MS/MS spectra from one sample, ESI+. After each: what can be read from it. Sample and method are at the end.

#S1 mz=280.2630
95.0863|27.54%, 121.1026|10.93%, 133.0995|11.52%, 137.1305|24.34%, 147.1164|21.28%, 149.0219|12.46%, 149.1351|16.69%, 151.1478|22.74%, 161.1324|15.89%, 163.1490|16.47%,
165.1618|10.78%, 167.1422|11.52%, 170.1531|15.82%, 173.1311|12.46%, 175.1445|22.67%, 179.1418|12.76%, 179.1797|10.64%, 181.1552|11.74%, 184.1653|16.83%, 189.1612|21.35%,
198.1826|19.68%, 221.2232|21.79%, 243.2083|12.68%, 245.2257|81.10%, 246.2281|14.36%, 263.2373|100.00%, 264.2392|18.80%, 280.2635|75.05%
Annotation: Tentatively the lipid FA 18:2 amide (C18H33NO, [M+H]+). Retention 426 s.
Fragment ions: 280.2635: precursor; 263.2373: C18H31O+; 245.2257: C18H29+; 179.1797: C13H23+; 179.1418: C12H19O+; 170.1531: C10H20NO+; 167.1422: C11H19O+; 163.1490: C12H19+; 151.1478: C11H19+; 147.1164: C11H15+; 95.0863: C7H11+

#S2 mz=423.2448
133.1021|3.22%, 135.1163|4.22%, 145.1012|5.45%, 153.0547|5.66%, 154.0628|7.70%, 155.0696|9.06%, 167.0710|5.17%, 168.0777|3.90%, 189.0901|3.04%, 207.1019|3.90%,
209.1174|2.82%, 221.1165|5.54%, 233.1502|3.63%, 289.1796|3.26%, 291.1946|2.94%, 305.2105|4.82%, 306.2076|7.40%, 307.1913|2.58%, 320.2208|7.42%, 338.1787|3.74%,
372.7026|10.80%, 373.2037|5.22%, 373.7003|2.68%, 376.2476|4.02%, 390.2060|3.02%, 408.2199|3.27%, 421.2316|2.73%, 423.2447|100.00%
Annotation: Small ions: 145.1012 C11H13+, 135.1163 C10H15+, 133.1021 C10H13+. Retention 427 s.

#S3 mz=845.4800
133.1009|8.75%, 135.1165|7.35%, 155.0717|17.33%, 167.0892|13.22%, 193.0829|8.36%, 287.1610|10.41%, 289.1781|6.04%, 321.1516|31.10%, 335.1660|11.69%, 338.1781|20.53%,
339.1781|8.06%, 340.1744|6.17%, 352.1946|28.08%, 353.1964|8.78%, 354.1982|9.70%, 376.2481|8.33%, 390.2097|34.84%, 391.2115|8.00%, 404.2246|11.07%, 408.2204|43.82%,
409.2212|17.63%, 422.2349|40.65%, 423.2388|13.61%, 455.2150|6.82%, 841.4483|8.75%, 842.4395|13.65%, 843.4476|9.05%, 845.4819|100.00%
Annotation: Small ions: 135.1165 C10H15+, 133.1009 C10H13+. Retention 428 s.

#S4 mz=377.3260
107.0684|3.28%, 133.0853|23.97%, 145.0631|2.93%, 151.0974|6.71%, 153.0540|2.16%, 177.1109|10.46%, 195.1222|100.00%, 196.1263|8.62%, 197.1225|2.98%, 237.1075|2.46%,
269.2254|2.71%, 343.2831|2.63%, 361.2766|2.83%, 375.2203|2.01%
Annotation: [M+H]+ of C21H44O5; a weak lead is 2-[2-[2-(2-tridecoxyethoxy)ethoxy]ethoxy]ethanol, CCCCCCCCCCCCCOCCOCCOCCOCCO or something close to it. Retention 433 s.
Fragment ions: 195.1222: C8H19O5+; 151.0974: C6H15O4+
Structure candidates for C21H44O5 [M+H]+, most likely first: 2-[2-[2-(2-tridecoxyethoxy)ethoxy]ethoxy]ethanol, CCCCCCCCCCCCCOCCOCCOCCOCCO 0.56; other 0.44

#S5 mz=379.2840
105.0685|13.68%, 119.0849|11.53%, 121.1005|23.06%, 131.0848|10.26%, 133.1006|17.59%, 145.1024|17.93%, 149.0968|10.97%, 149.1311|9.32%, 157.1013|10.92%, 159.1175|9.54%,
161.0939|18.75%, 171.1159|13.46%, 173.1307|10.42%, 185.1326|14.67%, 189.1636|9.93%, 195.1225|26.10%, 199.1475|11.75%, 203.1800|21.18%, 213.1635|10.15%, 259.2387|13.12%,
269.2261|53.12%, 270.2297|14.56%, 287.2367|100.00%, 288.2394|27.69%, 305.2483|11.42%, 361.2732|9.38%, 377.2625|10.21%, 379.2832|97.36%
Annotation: Ion C23H39O4+, likely [M+H]+ of C23H38O4; structure open. Retention 436 s.
Fragment ions: 379.2832: precursor; 361.2732: C23H37O3+; 305.2483: C20H33O2+; 287.2367: C20H31O+; 269.2261: C20H29+; 203.1800: C15H23+; 199.1475: C15H19+; 189.1636: C14H21+; 185.1326: C14H17+; 171.1159: C13H15+; 159.1175: C12H15+; 157.1013: C12H13+; 149.0968: C10H13O+; 133.1006: C10H13+; 131.0848: C10H11+; 121.1005: C9H13+; 119.0849: C9H11+

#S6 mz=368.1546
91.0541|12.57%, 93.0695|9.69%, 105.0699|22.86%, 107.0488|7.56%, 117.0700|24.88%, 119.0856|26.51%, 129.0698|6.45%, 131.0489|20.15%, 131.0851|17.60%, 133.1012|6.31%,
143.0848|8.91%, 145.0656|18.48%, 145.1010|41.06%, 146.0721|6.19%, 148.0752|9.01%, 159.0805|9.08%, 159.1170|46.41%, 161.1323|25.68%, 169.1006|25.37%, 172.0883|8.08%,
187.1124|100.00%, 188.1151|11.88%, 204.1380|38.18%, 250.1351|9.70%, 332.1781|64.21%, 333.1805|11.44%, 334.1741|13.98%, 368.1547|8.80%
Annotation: Neutral losses: HCl to 332.1781. Small ions: 169.1006 C13H13+, 161.1323 C12H17+, 159.1170 C12H15+, 145.1010 C11H13+, 143.0848 C11H11+, 133.1012 C10H13+, 131.0851 C10H11+, 129.0698 C10H9+, 119.0856 C9H11+, 117.0700 C9H9+, 105.0699 C8H9+, 93.0695 C7H9+, 91.0541 C7H7+. Retention 437 s.

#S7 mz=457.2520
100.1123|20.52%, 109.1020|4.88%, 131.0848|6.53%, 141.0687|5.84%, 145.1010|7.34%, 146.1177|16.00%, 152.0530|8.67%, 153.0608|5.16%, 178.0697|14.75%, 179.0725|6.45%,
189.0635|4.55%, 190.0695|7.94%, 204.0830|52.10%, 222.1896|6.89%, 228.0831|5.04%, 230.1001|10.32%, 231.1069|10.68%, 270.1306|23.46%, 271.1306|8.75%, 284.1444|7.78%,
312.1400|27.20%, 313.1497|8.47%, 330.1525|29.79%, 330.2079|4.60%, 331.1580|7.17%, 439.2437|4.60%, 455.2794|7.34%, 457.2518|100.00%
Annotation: Small ions: 145.1010 C11H13+, 131.0848 C10H11+, 109.1020 C8H13+, 100.1123 C6H14N+. Retention 440 s.

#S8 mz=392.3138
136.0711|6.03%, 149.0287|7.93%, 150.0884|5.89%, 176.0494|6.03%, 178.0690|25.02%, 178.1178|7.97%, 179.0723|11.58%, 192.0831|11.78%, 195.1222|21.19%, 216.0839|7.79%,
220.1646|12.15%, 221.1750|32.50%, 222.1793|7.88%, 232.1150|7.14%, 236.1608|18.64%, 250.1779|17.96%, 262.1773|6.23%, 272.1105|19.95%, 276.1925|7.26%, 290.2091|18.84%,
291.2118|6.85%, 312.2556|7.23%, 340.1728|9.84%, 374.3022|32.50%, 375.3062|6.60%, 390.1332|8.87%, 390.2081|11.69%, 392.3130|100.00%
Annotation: Tentative composition C24H42NO3+. A better scan would help confirm this. Retention 443 s.

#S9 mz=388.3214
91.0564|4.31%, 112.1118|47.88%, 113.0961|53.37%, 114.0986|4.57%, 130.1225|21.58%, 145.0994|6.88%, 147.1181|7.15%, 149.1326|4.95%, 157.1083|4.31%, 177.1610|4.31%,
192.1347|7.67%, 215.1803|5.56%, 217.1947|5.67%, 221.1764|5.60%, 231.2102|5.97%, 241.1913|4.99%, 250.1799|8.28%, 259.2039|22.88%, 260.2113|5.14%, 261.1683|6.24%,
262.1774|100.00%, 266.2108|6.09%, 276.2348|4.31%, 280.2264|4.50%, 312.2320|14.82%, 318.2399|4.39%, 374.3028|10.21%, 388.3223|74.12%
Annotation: Tentative composition C25H42NO2+. Retention 447 s.
Fragment ions: 388.3223: precursor; 374.3028: C24H40NO2+; 280.2264: C17H30NO2+; 266.2108: C16H28NO2+; 259.2039: C18H27O+; 250.1799: C15H24NO2+; 231.2102: C17H27+; 217.1947: C16H25+; 215.1803: C16H23+; 149.1326: C11H17+; 130.1225: C7H16NO+; 113.0961: C7H13O+; 112.1118: C7H14N+

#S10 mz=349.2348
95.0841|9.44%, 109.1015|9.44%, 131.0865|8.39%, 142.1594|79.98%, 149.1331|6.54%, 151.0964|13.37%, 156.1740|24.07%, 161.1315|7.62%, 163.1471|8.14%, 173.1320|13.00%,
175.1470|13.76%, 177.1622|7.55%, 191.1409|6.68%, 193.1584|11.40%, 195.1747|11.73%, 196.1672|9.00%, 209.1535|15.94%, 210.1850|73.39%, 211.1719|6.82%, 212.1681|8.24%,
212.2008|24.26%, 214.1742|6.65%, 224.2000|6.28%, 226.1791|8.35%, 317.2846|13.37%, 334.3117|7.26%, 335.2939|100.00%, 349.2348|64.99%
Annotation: Small ions: 173.1320 C13H17+, 156.1740 C10H22N+, 149.1331 C11H17+, 142.1594 C9H20N+, 131.0865 C10H11+, 109.1015 C8H13+. Retention 450 s.

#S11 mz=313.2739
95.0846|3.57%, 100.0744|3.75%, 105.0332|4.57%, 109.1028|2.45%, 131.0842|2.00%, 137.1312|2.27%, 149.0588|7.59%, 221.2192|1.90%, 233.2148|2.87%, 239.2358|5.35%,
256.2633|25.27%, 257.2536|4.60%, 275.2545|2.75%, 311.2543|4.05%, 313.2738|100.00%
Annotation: Tentative composition C19H37O3+. Retention 462 s.

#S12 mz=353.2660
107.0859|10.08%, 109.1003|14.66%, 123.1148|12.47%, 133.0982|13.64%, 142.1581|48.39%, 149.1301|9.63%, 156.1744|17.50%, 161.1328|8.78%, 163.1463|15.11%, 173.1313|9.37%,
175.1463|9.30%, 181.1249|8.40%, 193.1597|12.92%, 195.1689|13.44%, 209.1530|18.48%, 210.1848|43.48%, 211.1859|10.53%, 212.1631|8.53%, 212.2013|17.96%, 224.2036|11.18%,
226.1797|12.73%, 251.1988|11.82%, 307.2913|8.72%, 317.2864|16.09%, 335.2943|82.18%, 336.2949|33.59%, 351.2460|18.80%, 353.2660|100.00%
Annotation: Tentative composition C19H38NaO4+. A better scan would help confirm this. Some main peaks are unassigned, so the spectrum may be mixed. Retention 462 s.

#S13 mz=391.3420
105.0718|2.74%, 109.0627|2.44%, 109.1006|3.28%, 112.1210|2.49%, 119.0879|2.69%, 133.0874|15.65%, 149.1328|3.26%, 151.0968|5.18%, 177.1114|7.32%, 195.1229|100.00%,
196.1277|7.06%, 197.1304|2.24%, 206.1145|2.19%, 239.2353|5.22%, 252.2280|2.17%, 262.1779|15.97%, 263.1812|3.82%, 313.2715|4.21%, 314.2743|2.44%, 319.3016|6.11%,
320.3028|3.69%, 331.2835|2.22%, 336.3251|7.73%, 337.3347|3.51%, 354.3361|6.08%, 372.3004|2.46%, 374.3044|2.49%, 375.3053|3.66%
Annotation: Tentative composition C22H47O5+. Another ion of the same compound would help confirm this. Retention 473 s.
Fragment ions: 313.2715: C19H37O3+; 195.1229: C8H19O5+; 151.0968: C6H15O4+

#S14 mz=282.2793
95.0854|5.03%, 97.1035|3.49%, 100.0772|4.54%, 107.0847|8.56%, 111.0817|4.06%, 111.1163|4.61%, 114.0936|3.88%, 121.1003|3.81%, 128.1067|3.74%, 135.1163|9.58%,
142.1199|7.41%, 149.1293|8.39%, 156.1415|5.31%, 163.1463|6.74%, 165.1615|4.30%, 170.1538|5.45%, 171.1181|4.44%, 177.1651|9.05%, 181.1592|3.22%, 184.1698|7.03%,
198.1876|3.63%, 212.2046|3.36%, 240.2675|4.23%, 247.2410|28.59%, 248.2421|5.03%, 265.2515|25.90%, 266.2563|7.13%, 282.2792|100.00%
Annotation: Ion C18H36NO+, likely [M+H]+ of C18H35NO; structure open. Retention 475 s.
Fragment ions: 282.2792: precursor; 265.2515: C18H33O+; 247.2410: C18H31+; 240.2675: C16H34N+; 184.1698: C11H22NO+; 181.1592: C12H21O+; 170.1538: C10H20NO+; 135.1163: C10H15+; 128.1067: C7H14NO+; 121.1003: C9H13+; 111.1163: C8H15+; 107.0847: C8H11+; 95.0854: C7H11+

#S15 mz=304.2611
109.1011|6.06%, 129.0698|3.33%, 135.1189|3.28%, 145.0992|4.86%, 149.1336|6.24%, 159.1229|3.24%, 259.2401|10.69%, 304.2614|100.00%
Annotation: Tentatively the lipid FA 18:1 amide (C18H35NO, [M+Na]+). Retention 476 s.
Fragment ions: 304.2614: precursor; 109.1011: C8H13+

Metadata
Species: Cyanobacteria
MS platform: maXis
Data set: Cyanobacteria Plate 32 33 34
Repository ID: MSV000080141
